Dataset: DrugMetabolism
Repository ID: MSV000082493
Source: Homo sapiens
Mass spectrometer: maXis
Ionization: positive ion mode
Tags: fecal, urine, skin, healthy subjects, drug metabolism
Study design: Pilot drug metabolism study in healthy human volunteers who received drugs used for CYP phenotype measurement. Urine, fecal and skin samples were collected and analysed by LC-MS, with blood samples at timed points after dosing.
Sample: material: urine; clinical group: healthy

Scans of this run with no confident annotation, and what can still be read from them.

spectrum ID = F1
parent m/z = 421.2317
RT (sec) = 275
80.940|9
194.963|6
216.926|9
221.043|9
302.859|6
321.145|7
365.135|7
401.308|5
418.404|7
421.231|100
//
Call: Best ion formula, uncertain: C18H39NaO7P+. This scan alone may not settle the call.

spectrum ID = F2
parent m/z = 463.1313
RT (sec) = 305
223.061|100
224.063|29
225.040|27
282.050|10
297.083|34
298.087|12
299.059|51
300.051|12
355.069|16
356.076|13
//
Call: Best ion formula, uncertain: C23H22F3N2O3S+. This scan alone may not settle the call.
Annotated peaks: 356.076: C19H15FNO3S+; 299.059: C16H9F2N2O2+; 282.050: C17H7F3N+; 225.040: C8H11F2O3S+; 223.061: C9H13F2O2S+

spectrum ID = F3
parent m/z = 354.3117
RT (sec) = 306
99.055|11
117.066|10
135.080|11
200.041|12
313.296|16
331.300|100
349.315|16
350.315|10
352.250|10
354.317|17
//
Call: Best ion formula, uncertain: C23H41NNa+. Another ion of the same compound would help confirm this. Much of the strong signal is not assigned to this ion.

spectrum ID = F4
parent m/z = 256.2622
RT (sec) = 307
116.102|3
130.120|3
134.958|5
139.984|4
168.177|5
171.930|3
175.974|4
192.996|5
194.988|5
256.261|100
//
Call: Best ion formula, uncertain: C16H34NO+. This scan alone may not settle the call.

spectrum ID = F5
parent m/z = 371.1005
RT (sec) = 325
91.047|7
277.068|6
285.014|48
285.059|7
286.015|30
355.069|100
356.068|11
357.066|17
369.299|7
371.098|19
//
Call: Reads as siloxane background ion.

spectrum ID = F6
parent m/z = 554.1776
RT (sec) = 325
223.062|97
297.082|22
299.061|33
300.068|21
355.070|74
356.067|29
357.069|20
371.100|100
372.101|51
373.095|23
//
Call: Reads as siloxane background ion.

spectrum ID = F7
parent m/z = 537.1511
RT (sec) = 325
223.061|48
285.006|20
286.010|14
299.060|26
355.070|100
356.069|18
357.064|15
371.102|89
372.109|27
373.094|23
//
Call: Reads as siloxane background ion.

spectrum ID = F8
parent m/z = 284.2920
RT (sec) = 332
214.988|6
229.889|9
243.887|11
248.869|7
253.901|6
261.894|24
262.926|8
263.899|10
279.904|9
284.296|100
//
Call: Best ion formula, uncertain: C18H38NO+. This scan alone may not settle the call.

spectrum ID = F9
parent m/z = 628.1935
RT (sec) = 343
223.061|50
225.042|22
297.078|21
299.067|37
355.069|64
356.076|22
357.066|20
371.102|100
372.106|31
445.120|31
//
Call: Reads as siloxane background ion.

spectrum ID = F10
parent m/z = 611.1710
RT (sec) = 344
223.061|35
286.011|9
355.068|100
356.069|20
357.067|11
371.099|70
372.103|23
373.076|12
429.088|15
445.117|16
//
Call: Reads as siloxane background ion.

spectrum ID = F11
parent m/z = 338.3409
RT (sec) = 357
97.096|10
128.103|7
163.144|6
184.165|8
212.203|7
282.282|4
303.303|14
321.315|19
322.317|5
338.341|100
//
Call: Tentatively the lipid FA 22:1 amide (C22H43NO, [M+H]+).

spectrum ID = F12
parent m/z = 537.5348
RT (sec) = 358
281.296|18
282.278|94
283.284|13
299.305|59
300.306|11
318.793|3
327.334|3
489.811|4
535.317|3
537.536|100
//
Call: Tentatively N-[2-(hexadecanoylamino)ethyl]hexadecanamide, CCCCCCCCCCCCCCCC(=O)NCCNC(=O)CCCCCCCCCCCCCCC or a related isomer (C34H68N2O2, [M+H]+).
Annotated peaks: 537.536: C34H69N2O2+ (precursor); 299.305: C18H39N2O+; 282.278: C18H36NO+; 281.296: C18H37N2+
Chance of each structure for C34H68N2O2 [M+H]+: 0.65 N-[2-(hexadecanoylamino)ethyl]hexadecanamide, CCCCCCCCCCCCCCCC(=O)NCCNC(=O)CCCCCCCCCCCCCCC; 0.35 other

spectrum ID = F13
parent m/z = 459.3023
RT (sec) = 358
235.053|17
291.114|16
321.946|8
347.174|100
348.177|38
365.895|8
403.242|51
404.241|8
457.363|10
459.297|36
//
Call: Best ion formula, uncertain: C30H39N2O2+. This scan alone may not settle the call.
Annotated peaks: 459.297: C30H39N2O2+ (precursor); 347.174: C22H23N2O2+; 291.114: C18H15N2O2+

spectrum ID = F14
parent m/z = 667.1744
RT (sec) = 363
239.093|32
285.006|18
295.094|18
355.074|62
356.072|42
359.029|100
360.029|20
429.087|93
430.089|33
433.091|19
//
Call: Reads as siloxane background ion. This scan alone may not settle the call.

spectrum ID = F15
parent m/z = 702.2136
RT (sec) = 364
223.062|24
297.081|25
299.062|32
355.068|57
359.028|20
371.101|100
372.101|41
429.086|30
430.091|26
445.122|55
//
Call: Reads as siloxane background ion.

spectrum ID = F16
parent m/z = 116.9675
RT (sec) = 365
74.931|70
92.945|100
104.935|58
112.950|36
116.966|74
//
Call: Reads as inorganic or metal-containing ion.

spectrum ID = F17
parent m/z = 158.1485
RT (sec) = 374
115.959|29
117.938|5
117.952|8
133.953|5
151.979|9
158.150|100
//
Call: Reads as inorganic or metal-containing ion. This scan alone may not settle the call.

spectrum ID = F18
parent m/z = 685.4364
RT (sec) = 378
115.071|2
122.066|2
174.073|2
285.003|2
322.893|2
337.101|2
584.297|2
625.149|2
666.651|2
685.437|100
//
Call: The ion is C42H63NaO4P+. Another ion of the same compound would help confirm this.

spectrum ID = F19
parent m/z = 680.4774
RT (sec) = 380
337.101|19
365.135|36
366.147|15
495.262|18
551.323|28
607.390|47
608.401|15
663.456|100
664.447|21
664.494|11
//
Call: Best ion formula, uncertain: C42H67NO4P+.
Annotated peaks: 664.447: C41H63NO4P+; 663.456: C42H64O4P+; 607.390: C38H56O4P+; 551.323: C34H48O4P+; 495.262: C30H40O4P+

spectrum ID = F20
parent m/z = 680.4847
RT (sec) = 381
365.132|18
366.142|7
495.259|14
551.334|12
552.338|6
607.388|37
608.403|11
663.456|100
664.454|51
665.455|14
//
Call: [M+NH4]+ of C42H63O4P; best candidate, uncertain: Tris(2,4-di-tert-butylphenyl)phosphate, CC(C)(C)c1ccc(OP(=O)(Oc2ccc(C(C)(C)C)cc2C(C)(C)C)Oc2ccc(C(C)(C)C)cc2C(C)(C)C)c(C(C)(C)C)c1.
Annotated peaks: 663.456: C42H64O4P+; 607.388: C38H56O4P+; 495.259: C30H40O4P+
Chance of each structure for C42H63O4P [M+NH4]+: 0.61 Tris(2,4-di-tert-butylphenyl)phosphate, CC(C)(C)c1ccc(OP(=O)(Oc2ccc(C(C)(C)C)cc2C(C)(C)C)Oc2ccc(C(C)(C)C)cc2C(C)(C)C)c(C(C)(C)C)c1; 0.39 other

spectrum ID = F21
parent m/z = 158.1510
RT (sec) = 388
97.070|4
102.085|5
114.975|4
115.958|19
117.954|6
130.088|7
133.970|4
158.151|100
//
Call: Reads as inorganic or metal-containing ion. This scan alone may not settle the call.

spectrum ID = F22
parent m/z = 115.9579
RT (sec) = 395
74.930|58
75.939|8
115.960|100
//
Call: Reads as inorganic or metal-containing ion. This scan alone may not settle the call.

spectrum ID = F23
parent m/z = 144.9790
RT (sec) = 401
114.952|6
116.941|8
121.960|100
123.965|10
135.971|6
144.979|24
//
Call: Reads as inorganic or metal-containing ion. This scan alone may not settle the call.

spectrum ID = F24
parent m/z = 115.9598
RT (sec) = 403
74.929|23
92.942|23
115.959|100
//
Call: Reads as inorganic or metal-containing ion.

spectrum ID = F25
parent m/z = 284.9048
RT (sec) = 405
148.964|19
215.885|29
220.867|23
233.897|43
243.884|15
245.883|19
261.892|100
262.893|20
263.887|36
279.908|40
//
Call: Reads as inorganic or metal-containing ion.

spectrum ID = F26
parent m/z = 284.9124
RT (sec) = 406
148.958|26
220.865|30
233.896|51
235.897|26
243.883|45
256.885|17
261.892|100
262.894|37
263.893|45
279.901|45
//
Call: Reads as inorganic or metal-containing ion. This scan alone may not settle the call.

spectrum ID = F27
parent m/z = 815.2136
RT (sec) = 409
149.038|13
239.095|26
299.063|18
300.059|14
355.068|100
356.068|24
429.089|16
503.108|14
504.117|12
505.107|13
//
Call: Reads as siloxane background ion. This scan alone may not settle the call.

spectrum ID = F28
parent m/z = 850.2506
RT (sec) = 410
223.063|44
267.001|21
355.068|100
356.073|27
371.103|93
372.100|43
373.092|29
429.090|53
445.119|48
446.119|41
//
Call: Reads as siloxane background ion. This scan alone may not settle the call.

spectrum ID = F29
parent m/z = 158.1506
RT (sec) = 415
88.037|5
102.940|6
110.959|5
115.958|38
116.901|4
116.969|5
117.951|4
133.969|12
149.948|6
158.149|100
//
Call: Reads as inorganic or metal-containing ion. This scan alone may not settle the call.

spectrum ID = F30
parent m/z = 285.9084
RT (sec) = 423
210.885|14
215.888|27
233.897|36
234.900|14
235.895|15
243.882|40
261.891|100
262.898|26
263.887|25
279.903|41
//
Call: Reads as inorganic or metal-containing ion.

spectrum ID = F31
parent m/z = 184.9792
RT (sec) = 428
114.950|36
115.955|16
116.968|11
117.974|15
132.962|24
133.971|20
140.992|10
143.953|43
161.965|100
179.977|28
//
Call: Reads as inorganic or metal-containing ion.

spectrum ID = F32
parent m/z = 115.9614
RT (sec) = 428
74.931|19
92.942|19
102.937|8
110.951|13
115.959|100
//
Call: Reads as inorganic or metal-containing ion.

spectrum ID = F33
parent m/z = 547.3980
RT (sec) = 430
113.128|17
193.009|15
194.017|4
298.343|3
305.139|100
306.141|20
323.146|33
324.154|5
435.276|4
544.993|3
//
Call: C33H55O6+; most likely C33H54O6 as [M+H]+. No structure assigned. This scan alone may not settle the call.
Annotated peaks: 435.276: C25H39O6+; 323.146: C17H23O6+; 305.139: C17H21O5+
Chance of each structure for C33H54O6 [M+H]+: 0.26 Tris(2-ethylhexyl)trimellitate, CCCCC(CC)COC(=O)c1ccc(C(=O)OCC(CC)CCCC)c(C(=O)OCC(CC)CCCC)c1; 0.13 trioctyl benzene-1,2,4-tricarboxylate, CCCCCCCCOC(=O)c1ccc(C(=O)OCCCCCCCC)c(C(=O)OCCCCCCCC)c1; 0.13 tris(2-methylheptyl) benzene-1,2,4-tricarboxylate, CCCCCC(C)COC(=O)c1ccc(C(=O)OCC(C)CCCCC)c(C(=O)OCC(C)CCCCC)c1; 0.04 CCCCCC(C)COC(=O)c1ccc(C(=O)OCCC(C)CCCC)c(C(=O)OCCCCC(C)CC)c1; 0.03 trioctan-2-yl benzene-1,2,4-tricarboxylate, CCCCCCC(C)OC(=O)c1ccc(C(=O)OC(C)CCCCCC)c(C(=O)OC(C)CCCCCC)c1; 0.41 other

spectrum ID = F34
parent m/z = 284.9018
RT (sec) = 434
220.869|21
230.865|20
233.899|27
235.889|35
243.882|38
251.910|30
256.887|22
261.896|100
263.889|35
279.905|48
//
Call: Reads as inorganic or metal-containing ion. This scan alone may not settle the call.
